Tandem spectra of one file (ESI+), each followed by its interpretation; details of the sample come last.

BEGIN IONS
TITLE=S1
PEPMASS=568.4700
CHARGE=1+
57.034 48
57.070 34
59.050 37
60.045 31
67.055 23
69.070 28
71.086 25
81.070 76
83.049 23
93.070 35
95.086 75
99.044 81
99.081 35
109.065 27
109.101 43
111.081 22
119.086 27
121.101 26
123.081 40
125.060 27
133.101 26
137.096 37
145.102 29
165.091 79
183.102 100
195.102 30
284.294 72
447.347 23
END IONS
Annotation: Low-mass fragments fit 145.102 C11H13+, 119.086 C9H11+, 111.081 C7H11O+, 109.101 C8H13+, 95.086 C7H11+, 93.070 C7H9+, 83.049 C5H7O+, 81.070 C6H9+, 71.086 C5H11+, 69.070 C5H9+, 67.055 C5H7+, 60.045 C2H6NO+, 59.050 C3H7O+, 57.070 C4H9+, 57.034 C3H5O+. Formula candidates: C37H62NO3+ (100% of fragment height). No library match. Eluted at 6.4 min.

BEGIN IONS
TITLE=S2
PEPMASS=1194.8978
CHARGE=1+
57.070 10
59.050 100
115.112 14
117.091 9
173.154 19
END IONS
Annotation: Low-mass fragments fit 59.050 C3H7O+, 57.070 C4H9+. No confident formula. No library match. Eluted at 6.4 min.

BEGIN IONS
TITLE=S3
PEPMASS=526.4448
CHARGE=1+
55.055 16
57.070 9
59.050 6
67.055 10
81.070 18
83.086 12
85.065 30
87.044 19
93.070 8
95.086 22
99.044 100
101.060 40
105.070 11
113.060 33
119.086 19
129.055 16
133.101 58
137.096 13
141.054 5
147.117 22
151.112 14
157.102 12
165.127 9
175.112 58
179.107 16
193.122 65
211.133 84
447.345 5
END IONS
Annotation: Formula candidates: C31H60NO5+ (100% of fragment height). If C31H60NO5+: fragments: 211.133 C12H19O3+, 193.122 C12H17O2+, 179.107 C11H15O2+, 175.112 C12H15O+, 165.127 C11H17O+, 157.102 C12H13+, 151.112 C10H15O+, 147.117 C11H15+, 141.054 C7H9O3+, 137.096 C9H13O+, 129.055 C6H9O3+, 119.086 C9H11+, 113.060 C6H9O2+, 105.070 C8H9+, 101.060 C5H9O2+, 99.044 C5H7O2+, 95.086 C7H11+, 93.070 C7H9+, 87.044 C4H7O2+, 85.065 C5H9O+, 83.086 C6H11+, 81.070 C6H9+, 67.055 C5H7+, 59.050 C3H7O+, 57.070 C4H9+, 55.055 C4H7+. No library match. Eluted at 6.4 min.

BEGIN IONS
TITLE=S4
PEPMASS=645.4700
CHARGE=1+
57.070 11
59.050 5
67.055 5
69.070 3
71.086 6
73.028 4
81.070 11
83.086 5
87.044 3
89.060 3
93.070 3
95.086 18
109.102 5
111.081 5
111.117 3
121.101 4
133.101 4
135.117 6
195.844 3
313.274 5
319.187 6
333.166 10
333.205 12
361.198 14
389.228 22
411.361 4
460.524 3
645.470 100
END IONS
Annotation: Likely formula C37H66O7 ([M+Na]+, ion C37H66NaO7+). This scan alone may not settle the call. (p = 0.88). Eluted at 6.5 min.
Assigned peaks: m/z 645.470 C37H66NaO7+ (precursor); m/z 361.198 C19H30NaO5+; m/z 333.166 C17H26NaO5+; m/z 319.187 C17H28NaO4+; m/z 313.274 C19H37O3+; m/z 135.117 C10H15+; m/z 111.117 C8H15+; m/z 111.081 C7H11O+; m/z 109.102 C8H13+; m/z 95.086 C7H11+; m/z 93.070 C7H9+; m/z 87.044 C4H7O2+; m/z 83.086 C6H11+; m/z 81.070 C6H9+; m/z 73.028 C3H5O2+; m/z 71.086 C5H11+; m/z 69.070 C5H9+; m/z 67.055 C5H7+; m/z 59.050 C3H7O+; m/z 57.070 C4H9+

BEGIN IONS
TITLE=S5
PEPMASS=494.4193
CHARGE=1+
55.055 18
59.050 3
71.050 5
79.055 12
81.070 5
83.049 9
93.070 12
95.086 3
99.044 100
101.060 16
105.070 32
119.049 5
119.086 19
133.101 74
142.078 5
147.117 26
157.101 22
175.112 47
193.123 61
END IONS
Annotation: Likely formula C30H52O4 ([M+NH4]+, ion C30H56NO4+). (p = 0.81). Eluted at 6.5 min.
Assigned peaks: m/z 193.123 C12H17O2+; m/z 175.112 C12H15O+; m/z 157.101 C12H13+; m/z 147.117 C11H15+; m/z 119.086 C9H11+; m/z 119.049 C8H7O+; m/z 105.070 C8H9+; m/z 101.060 C5H9O2+; m/z 99.044 C5H7O2+; m/z 93.070 C7H9+; m/z 83.049 C5H7O+; m/z 81.070 C6H9+; m/z 79.055 C6H7+; m/z 71.050 C4H7O+; m/z 55.055 C4H7+

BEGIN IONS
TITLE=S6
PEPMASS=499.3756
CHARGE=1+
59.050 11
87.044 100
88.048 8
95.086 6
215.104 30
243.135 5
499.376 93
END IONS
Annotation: Low-mass fragments fit 95.086 C7H11+, 87.044 C4H7O2+, 59.050 C3H7O+. Formula candidates: C30H52NaO4+ (85% of fragment height). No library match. Eluted at 6.5 min.

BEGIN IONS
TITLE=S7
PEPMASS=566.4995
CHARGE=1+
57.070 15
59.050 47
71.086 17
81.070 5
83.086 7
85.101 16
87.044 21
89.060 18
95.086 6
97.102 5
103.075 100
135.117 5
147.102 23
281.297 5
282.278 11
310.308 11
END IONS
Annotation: Tentative composition C31H68NO7+. (p = 0.57). Eluted at 6.5 min.
Candidates for C31H64O7 [M+NH4]+, with the chance of each: CCCCCCCCCCCCCCCCCCOCCOCCOCCOCCOCCOCCOC: 0.28; something else: 0.72
Assigned peaks: m/z 282.278 C18H36NO+; m/z 147.102 C7H15O3+; m/z 135.117 C10H15+; m/z 103.075 C5H11O2+; m/z 97.102 C7H13+; m/z 95.086 C7H11+; m/z 87.044 C4H7O2+; m/z 85.101 C6H13+; m/z 83.086 C6H11+; m/z 81.070 C6H9+; m/z 71.086 C5H11+; m/z 59.050 C3H7O+; m/z 57.070 C4H9+

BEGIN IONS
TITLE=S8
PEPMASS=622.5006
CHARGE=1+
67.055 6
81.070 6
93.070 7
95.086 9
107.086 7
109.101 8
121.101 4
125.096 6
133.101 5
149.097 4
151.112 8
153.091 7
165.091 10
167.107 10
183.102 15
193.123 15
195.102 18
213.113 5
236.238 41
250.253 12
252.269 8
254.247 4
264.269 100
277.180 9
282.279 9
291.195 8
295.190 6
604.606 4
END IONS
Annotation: Tentative composition C37H68NO6+. Another ion of the same compound would help confirm this. (p = 0.55). Eluted at 6.5 min.
Assigned peaks: m/z 295.190 C17H27O4+; m/z 291.195 C18H27O3+; m/z 282.279 C18H36NO+; m/z 277.180 C17H25O3+; m/z 264.269 C18H34N+; m/z 254.247 C16H32NO+; m/z 252.269 C17H34N+; m/z 250.253 C17H32N+; m/z 236.238 C16H30N+; m/z 213.113 C11H17O4+; m/z 195.102 C11H15O3+; m/z 193.123 C12H17O2+; m/z 183.102 C10H15O3+; m/z 167.107 C10H15O2+; m/z 165.091 C10H13O2+; m/z 153.091 C9H13O2+; m/z 151.112 C10H15O+; m/z 149.097 C10H13O+; m/z 109.101 C8H13+; m/z 107.086 C8H11+; m/z 95.086 C7H11+; m/z 93.070 C7H9+; m/z 81.070 C6H9+; m/z 67.055 C5H7+

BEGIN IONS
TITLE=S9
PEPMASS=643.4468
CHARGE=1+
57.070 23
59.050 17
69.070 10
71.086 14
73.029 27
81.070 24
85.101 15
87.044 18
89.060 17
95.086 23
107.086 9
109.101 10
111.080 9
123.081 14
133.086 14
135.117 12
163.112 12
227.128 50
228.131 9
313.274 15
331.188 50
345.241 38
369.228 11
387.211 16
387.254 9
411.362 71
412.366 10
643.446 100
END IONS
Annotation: Low-mass fragments fit 135.117 C10H15+, 109.101 C8H13+, 107.086 C8H11+, 95.086 C7H11+, 89.060 C4H9O2+, 87.044 C4H7O2+, 85.101 C6H13+, 81.070 C6H9+, 73.029 C3H5O2+, 71.086 C5H11+, 69.070 C5H9+, 59.050 C3H7O+, 57.070 C4H9+. Often a marker: 89.060 (polyethylene glycol unit); isomers are possible. No confident formula. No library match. Eluted at 6.5 min.

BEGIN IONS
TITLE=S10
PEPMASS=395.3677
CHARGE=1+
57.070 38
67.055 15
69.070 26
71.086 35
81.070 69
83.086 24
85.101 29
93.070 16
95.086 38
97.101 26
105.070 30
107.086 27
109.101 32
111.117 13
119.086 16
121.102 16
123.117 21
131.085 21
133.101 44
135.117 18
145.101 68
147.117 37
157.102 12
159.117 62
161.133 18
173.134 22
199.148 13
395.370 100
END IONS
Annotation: Likely formula C29H50O2 ([M+H-2H2O]+, ion C29H47+). (p = 0.86). Eluted at 6.5 min.
Assigned peaks: m/z 395.370 C29H47+ (precursor); m/z 199.148 C15H19+; m/z 173.134 C13H17+; m/z 161.133 C12H17+; m/z 159.117 C12H15+; m/z 157.102 C12H13+; m/z 147.117 C11H15+; m/z 145.101 C11H13+; m/z 135.117 C10H15+; m/z 131.085 C10H11+; m/z 123.117 C9H15+; m/z 119.086 C9H11+; m/z 111.117 C8H15+; m/z 109.101 C8H13+; m/z 107.086 C8H11+; m/z 105.070 C8H9+; m/z 97.101 C7H13+; m/z 95.086 C7H11+; m/z 93.070 C7H9+; m/z 85.101 C6H13+; m/z 83.086 C6H11+; m/z 81.070 C6H9+; m/z 71.086 C5H11+; m/z 69.070 C5H9+; m/z 67.055 C5H7+; m/z 57.070 C4H9+

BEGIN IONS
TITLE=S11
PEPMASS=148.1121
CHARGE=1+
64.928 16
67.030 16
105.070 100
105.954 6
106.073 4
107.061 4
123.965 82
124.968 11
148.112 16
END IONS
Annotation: Composition C10H14N+; not identified further. This scan alone may not settle the call. Much of the strong signal is not assigned to this ion. Eluted at 6.5 min.

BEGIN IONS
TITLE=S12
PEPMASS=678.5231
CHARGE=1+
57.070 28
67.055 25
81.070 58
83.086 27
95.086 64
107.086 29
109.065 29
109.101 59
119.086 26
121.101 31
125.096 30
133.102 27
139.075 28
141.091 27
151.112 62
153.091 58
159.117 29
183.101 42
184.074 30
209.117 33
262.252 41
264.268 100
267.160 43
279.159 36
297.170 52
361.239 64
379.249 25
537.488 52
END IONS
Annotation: Low-mass fragments fit 159.117 C12H15+, 151.112 C10H15O+, 119.086 C9H11+, 109.101 C8H13+, 109.065 C7H9O+, 107.086 C8H11+, 95.086 C7H11+, 83.086 C6H11+, 81.070 C6H9+, 67.055 C5H7+, 57.070 C4H9+. Formula candidates: C40H73NO5P+ (100% of fragment height). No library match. Eluted at 6.6 min.

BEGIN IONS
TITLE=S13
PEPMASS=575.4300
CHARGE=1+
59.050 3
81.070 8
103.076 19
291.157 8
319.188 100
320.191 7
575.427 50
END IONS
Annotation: Tentative composition C33H60NaO6+. (p = 0.51). Eluted at 6.6 min.
Assigned peaks: m/z 575.427 C33H60NaO6+ (precursor); m/z 319.188 C17H28NaO4+; m/z 291.157 C15H24NaO4+; m/z 103.076 C5H11O2+; m/z 81.070 C6H9+

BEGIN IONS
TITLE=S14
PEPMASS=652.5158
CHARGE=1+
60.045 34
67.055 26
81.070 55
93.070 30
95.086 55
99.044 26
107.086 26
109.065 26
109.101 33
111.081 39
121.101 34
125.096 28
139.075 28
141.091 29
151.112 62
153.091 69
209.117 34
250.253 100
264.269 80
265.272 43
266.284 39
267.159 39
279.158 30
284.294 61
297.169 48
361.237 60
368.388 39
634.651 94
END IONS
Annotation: Tentative composition C38H70NO7+. This scan alone may not settle the call. (p = 0.70). Eluted at 6.6 min.
Assigned peaks: m/z 368.388 C24H50NO+; m/z 297.169 C16H25O5+; m/z 284.294 C18H38NO+; m/z 279.158 C16H23O4+; m/z 267.159 C15H23O4+; m/z 266.284 C18H36N+; m/z 264.269 C18H34N+; m/z 250.253 C17H32N+; m/z 209.117 C12H17O3+; m/z 153.091 C9H13O2+; m/z 151.112 C10H15O+; m/z 141.091 C8H13O2+; m/z 139.075 C8H11O2+; m/z 111.081 C7H11O+; m/z 109.101 C8H13+; m/z 109.065 C7H9O+; m/z 107.086 C8H11+; m/z 99.044 C5H7O2+; m/z 95.086 C7H11+; m/z 93.070 C7H9+; m/z 81.070 C6H9+; m/z 67.055 C5H7+

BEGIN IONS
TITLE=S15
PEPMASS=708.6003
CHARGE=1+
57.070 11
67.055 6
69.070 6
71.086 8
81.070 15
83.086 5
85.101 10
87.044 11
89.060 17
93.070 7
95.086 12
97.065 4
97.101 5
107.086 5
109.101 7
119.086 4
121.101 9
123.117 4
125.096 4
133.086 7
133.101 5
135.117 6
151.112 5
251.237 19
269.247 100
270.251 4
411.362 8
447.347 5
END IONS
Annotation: Low-mass fragments fit 135.117 C10H15+, 109.101 C8H13+, 107.086 C8H11+, 95.086 C7H11+, 93.070 C7H9+, 89.060 C4H9O2+, 87.044 C4H7O2+, 85.101 C6H13+, 81.070 C6H9+, 71.086 C5H11+, 69.070 C5H9+, 67.055 C5H7+, 57.070 C4H9+. Often a marker: 89.060 (polyethylene glycol unit); isomers are possible. No confident formula. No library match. Eluted at 6.6 min.

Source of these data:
Source: Homo sapiens
Instrument: Q Exactive
Preparation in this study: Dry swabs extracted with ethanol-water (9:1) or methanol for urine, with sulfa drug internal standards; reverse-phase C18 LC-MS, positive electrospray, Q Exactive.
Sample metadata: method: C18 positive ESI, Q Exactive; clinical group: healthy; material: arm skin; extract: ethanol-water (9:1)
Project: Amerindians UrbanizationGradient
